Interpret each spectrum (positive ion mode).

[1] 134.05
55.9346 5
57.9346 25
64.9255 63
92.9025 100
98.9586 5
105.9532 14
Likely inorganic or metal-containing ion. (p = 0.80). RT = 18.4 min

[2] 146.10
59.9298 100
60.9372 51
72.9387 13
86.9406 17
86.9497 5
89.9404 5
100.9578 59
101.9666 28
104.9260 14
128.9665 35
Likely inorganic or metal-containing ion. (p = 0.80). RT = 18.4 min

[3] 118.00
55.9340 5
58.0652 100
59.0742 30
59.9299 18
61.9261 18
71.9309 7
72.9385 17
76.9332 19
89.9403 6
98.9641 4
Likely inorganic or metal-containing ion. This scan alone may not settle the call. (p = 0.78). RT = 18.4 min

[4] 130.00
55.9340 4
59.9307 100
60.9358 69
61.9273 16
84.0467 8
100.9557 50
Likely inorganic or metal-containing ion. (p = 0.80). RT = 18.4 min

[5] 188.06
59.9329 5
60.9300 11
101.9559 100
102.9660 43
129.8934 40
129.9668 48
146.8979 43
Likely inorganic or metal-containing ion. (p = 0.80). RT = 18.4 min

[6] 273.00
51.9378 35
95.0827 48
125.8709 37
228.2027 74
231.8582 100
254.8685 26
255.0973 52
Likely inorganic or metal-containing ion. This scan alone may not settle the call. (p = 0.78). RT = 18.4 min

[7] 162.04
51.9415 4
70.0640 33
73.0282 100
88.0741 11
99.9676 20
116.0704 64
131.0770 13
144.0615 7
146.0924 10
By mass alone: 73.0282 C3H5O2+. RT = 18.4 min

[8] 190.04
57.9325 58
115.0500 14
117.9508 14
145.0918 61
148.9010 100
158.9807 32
Likely inorganic or metal-containing ion. This scan alone may not settle the call. (p = 0.78). RT = 18.4 min

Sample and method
Organism or sample type: Mus musculus
Acquired on: ABI Sciex 5600 TripleTOF
Preparation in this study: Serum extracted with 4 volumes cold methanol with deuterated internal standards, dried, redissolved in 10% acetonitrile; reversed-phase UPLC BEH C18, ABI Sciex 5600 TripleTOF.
Sample: genotype: wild type; treatment: none (chow diet); material: serum; chromatography: Reversed phase; ACQUITY UPLC BEH C18 (100 x 2.1mm,1.7um)
Project: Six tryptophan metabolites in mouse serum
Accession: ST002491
